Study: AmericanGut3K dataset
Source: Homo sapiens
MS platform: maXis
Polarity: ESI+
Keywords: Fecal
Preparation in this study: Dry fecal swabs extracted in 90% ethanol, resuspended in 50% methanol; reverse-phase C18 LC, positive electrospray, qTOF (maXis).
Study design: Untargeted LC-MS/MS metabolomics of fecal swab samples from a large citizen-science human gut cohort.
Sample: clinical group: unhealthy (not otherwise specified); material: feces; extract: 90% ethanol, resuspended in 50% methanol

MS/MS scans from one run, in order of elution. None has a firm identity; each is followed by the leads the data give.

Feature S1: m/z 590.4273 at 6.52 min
strong (>30%): 590.4269 [C31H60NO9+ (precursor)] 573.3992 [C31H57O9+ (NH3 lost)]
medium (5-30%): 574.4043 291.2337 247.2044 177.1119 133.0854 89.0596
weak (<5%): 292.2350 121.0645 [C8H9O+]
-> [M+NH4]+ of C31H56O9; a weak lead is CCCCCCCCCc1ccc(OCCOCCOCCOCCOCCOCCOCCOCCO)cc1 or something close to it.
Ranked candidates for C31H56O9 [M+NH4]+: 0.19 CCCCCCC(C)(C)c1ccc(OCCOCCOCCOCCOCCOCCOCCOCCO)cc1 | 0.18 CCCCCCCCCc1ccc(OCCOCCOCCOCCOCCOCCOCCOCCO)cc1 | 0.63 not listed

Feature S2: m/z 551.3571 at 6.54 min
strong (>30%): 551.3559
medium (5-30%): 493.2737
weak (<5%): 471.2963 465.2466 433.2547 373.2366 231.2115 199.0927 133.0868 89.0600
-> Tentative composition C29H52NaO8+. Another ion of the same compound would help confirm this.

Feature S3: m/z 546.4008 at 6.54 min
strong (>30%): 546.4002 [C29H56NO8+ (precursor)] 529.3744 [C29H53O8+ (NH3 lost)] 133.0850 89.0590
medium (5-30%): 530.3799 471.2937 403.2359 291.2322 [C19H31O2+] 247.2062 [C17H27O+] 231.2107 [C17H27+]
-> [M+NH4]+ of C29H52O8; a weak lead is CCCCCCCCCc1ccc(OCCOCCOCCOCCOCCOCCOCCO)cc1 or something close to it.
Ranked candidates for C29H52O8 [M+NH4]+: 0.21 CCCCCCC(C)(C)c1ccc(OCCOCCOCCOCCOCCOCCOCCO)cc1 | 0.12 CCCCCCCCCc1ccc(OCCOCCOCCOCCOCCOCCOCCO)cc1 | 0.67 not listed

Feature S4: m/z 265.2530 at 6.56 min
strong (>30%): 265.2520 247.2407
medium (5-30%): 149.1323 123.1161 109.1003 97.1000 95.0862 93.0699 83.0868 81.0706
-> The ion is C18H33O+.

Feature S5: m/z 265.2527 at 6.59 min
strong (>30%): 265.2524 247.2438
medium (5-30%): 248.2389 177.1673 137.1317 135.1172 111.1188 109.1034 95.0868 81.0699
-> The ion is C18H33O+.

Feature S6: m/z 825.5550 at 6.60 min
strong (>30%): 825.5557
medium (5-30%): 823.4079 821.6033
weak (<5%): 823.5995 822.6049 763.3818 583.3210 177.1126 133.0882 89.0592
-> Tentative composition C40H82NaO15+. Another ion of the same compound would help confirm this.

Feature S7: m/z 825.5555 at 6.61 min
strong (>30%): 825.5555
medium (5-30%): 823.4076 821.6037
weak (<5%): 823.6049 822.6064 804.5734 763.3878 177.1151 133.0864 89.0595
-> Tentative composition C40H82NaO15+. Another ion of the same compound would help confirm this.

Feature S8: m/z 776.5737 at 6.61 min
strong (>30%): 776.5739 [C38H82NO14+ (precursor)]
medium (5-30%): 759.5504 177.1132 133.0861 89.0592 [C4H9O2+] 85.1015 [C6H13+]
weak (<5%): 760.5504 257.2490 221.1371 134.0903
-> C38H82NO14+; most likely C38H78O14 as [M+NH4]+. No structure assigned. This scan alone may not settle the call.
Ranked candidates for C38H78O14 [M+NH4]+: 0.37 CCCCCCCCCCCCOCCOCCOCCOCCOCCOCCOCCOCCOCCOCCOCCOCCOCCO | 0.63 not listed
